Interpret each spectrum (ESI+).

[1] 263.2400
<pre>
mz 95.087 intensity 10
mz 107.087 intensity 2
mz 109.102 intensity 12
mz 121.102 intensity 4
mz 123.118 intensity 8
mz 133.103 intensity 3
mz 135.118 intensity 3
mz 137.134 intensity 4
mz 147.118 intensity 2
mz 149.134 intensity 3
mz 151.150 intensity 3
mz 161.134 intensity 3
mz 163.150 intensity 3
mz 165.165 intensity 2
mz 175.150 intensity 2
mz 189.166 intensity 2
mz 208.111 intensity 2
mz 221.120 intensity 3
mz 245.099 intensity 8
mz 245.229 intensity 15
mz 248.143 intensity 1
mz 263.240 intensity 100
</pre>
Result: Likely formula C18H32O2 ([M+H-H2O]+, ion C18H31O+). RT 10.3 min.
Peaks:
- 95.087 = C7H11+
- 107.087 = C8H11+
- 109.102 = C8H13+
- 121.102 = C9H13+
- 123.118 = C9H15+
- 133.103 = C10H13+
- 135.118 = C10H15+
- 137.134 = C10H17+
- 147.118 = C11H15+
- 149.134 = C11H17+
- 151.150 = C11H19+
- 161.134 = C12H17+
- 163.150 = C12H19+
- 165.165 = C12H21+ loss of C6H10O
- 175.150 = C13H19+ loss of C5H12O
- 189.166 = C14H21+ loss of C4H10O
- 245.229 = C18H29+ loss of H2O
- 263.240 = C18H31O+ (precursor)

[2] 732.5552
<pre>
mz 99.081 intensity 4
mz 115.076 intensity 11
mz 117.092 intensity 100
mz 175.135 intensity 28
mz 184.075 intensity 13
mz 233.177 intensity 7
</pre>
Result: [M+NH4]+ of C36H74O13, probably PPG (12), CC(O)COC(C)COC(C)COC(C)COC(C)COC(C)COC(C)COC(C)COC(C)COC(C)COC(C)COC(C)CO. Likely class: Organooxygen compounds. RT 11.1 min.
Peaks:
- 99.081 = C6H11O+
- 115.076 = C6H11O2+
- 117.092 = C6H13O2+
- 175.135 = C9H19O3+
- 233.177 = C12H25O4+
Chance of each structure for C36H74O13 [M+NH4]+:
- PPG (12), CC(O)COC(C)COC(C)COC(C)COC(C)COC(C)COC(C)COC(C)COC(C)COC(C)COC(C)COC(C)CO, p=89%
- none of these, p=11%

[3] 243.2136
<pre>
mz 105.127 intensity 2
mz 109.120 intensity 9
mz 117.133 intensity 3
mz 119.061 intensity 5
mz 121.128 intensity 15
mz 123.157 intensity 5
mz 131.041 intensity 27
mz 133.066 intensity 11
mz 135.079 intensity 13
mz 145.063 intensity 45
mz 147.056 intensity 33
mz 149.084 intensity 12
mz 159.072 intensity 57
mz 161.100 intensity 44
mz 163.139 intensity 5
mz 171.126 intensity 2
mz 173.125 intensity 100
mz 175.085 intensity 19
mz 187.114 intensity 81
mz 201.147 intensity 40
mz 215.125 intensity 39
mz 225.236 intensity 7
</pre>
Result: Ion formula probably C18H27+. May be an in-source fragment. Some main peaks are unassigned, so the spectrum may be mixed. RT 11.0 min.

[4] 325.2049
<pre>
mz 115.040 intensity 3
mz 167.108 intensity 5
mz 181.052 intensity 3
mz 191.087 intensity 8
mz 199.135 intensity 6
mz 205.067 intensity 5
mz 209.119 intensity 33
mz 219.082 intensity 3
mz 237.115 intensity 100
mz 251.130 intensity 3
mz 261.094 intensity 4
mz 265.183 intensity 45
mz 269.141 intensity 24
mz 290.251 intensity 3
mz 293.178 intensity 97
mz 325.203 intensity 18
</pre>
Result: Likely formula C18H28O5 ([M+H]+, ion C18H29O5+). RT 10.2 min.
Peaks:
- 167.108 = C10H15O2+
- 199.135 = C11H19O3+
- 209.119 = C12H17O3+
- 237.115 = C13H17O4+ loss of C5H12O
- 265.183 = C16H25O3+ loss of C2H4O2
- 269.141 = C14H21O5+ loss of C4H8
- 293.178 = C17H25O4+ loss of CH4O
- 325.203 = C18H29O5+ (precursor)

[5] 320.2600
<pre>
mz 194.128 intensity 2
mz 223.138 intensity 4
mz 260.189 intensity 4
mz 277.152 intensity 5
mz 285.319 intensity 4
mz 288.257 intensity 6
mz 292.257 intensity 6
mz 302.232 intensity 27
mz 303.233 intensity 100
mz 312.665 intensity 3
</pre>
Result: Ion formula probably C20H34NO2+. RT 10.3 min.
Peaks:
- 303.233 = C20H31O2+ loss of NH3

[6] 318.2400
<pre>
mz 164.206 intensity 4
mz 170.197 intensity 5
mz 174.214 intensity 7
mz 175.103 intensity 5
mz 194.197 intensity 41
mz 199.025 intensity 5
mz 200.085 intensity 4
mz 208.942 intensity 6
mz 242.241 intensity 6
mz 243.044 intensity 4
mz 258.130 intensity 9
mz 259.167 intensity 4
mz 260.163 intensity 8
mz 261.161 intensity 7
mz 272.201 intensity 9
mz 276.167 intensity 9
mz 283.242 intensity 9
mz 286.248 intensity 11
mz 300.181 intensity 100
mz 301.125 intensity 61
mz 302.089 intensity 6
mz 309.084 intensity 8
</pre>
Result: Ion formula probably C18H33NNaO2+. This ion alone may not settle the call. Some main peaks are unassigned, so the spectrum may be mixed. RT 10.5 min.

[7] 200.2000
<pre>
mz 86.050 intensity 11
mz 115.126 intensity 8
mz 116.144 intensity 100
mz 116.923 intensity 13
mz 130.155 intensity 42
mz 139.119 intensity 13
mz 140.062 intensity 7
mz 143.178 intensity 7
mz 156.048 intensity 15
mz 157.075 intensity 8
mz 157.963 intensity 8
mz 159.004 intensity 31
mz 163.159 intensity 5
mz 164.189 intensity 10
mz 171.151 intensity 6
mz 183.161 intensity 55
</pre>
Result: Ion formula probably C12H26NO+. This scan alone may not settle the call. RT 11.2 min.

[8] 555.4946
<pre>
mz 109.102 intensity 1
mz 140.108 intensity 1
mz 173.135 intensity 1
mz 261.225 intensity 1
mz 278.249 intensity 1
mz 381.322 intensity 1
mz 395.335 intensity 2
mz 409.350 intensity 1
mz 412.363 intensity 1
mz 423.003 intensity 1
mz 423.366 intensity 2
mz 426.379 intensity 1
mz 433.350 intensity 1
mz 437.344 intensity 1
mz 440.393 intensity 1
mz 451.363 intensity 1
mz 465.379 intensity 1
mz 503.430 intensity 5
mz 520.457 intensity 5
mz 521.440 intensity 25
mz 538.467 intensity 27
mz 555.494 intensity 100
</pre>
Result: Neutral losses: NH3 to 538.467, H2O + NH3 to 520.457. Formula candidates: C36H63N2O2+ (score 0.39, explains 64%); C31H63N4O4+ (score 0.16, explains 61%); C33H67N2O2S+ (score 0.09, explains 64%). RT 11.1 min.

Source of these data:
Organism: Mus musculus
MS platform: LTQ Orbitrap Velos
Preparation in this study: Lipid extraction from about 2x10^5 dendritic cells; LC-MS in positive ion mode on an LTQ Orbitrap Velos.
Material: dendritic cells
Method: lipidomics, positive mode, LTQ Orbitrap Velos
Treatment: untreated
Time: 0 h
Study: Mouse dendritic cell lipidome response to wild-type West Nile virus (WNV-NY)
Tags: omics, proteomics, West Nile virus
